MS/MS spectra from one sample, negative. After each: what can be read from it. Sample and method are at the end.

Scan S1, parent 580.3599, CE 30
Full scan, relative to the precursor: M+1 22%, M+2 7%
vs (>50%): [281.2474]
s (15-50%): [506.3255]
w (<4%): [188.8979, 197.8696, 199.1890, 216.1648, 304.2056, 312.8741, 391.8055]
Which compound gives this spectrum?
A weak lead: LPC 18:1, C26H52NO7P, [M+CH3COO]-. This scan alone may not settle the call. Confidence 0.53. Retention 1.5 min.
Assigned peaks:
- 281.2474 C18H33O2-

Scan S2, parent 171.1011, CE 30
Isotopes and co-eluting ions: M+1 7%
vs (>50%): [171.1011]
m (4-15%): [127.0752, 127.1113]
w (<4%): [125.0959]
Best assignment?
Ion formula probably C9H15O3-. Confidence 0.77. Retention 1.5 min.
Assigned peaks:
- 171.1011 C9H15O3- (precursor)
- 127.1113 C8H15O- (CO2 lost)
- 127.0752 C7H11O2- (C2H4O lost)
- 125.0959 C8H13O- (CH2O2 lost)

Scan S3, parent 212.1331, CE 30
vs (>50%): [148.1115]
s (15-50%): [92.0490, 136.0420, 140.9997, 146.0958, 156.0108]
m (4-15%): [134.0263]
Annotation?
Unassigned. The spectrum may be mixed. Retention 1.5 min.

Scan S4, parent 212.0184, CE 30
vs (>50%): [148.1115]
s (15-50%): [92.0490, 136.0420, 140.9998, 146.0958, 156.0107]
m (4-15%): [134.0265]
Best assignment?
Unassigned. The spectrum may be mixed. Retention 1.5 min.

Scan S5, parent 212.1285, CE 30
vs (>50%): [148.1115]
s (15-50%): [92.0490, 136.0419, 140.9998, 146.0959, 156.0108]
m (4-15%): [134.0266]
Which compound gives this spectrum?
Mass differences fit CH2O2 + H2O to 148.1115. The spectrum may be mixed. Retention 1.5 min.

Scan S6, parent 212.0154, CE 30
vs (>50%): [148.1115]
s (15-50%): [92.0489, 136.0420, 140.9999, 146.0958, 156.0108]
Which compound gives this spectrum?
No confident match or formula. The spectrum may be mixed. Retention 1.5 min.

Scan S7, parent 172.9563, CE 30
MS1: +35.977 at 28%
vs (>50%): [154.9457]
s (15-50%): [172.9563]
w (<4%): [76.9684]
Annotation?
Ion formula probably C7H3Cl2O-. Possibly formed in the source. Confidence 0.82. Retention 1.5 min.

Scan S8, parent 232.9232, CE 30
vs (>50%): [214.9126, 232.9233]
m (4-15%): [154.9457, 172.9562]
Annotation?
Reads as inorganic or metal-containing ion. Confidence 0.80. Retention 1.5 min.

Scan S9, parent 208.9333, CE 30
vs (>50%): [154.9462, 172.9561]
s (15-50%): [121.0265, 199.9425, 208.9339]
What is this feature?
Ion formula probably C7H4Cl3O-. This scan alone may not settle the call. Retention 1.5 min.

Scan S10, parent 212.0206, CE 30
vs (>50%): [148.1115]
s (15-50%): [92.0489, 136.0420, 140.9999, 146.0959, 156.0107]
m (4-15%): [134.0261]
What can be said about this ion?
Unknown. The spectrum may be mixed. Retention 1.5 min.

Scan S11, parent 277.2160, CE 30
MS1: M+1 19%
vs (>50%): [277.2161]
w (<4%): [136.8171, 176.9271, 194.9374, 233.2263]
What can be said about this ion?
Likely formula C18H30O2 ([M-H]-, ion C18H29O2-). Class: Fatty Acyls. Confidence 0.95. Retention 1.5 min.
Assigned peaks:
- 277.2161 C18H29O2- (precursor)
- 233.2263 C17H29- (CO2 lost)

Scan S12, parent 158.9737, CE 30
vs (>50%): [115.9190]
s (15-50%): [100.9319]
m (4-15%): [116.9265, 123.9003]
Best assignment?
Reads as inorganic or metal-containing ion. Confidence 0.80. Retention 1.5 min.

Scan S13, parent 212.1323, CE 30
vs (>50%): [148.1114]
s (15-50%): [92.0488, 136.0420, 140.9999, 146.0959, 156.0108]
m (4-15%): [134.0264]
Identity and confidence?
No confident match or formula. The spectrum may be mixed. Retention 1.5 min.

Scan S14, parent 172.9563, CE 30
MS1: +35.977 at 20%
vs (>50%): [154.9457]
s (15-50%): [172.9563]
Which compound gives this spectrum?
Ion formula probably C7H3Cl2O-. Possibly formed in the source. Confidence 0.88. Retention 1.6 min.

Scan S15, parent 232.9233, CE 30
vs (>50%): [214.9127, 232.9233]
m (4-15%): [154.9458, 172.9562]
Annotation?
Reads as inorganic or metal-containing ion. Confidence 0.80. Retention 1.6 min.

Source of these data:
Mass spectrometer: Thermo Q Exactive Plus Orbitrap
Run type: pooled QC
Method: CSH, negative mode
Run details: material: Jejunum
Title: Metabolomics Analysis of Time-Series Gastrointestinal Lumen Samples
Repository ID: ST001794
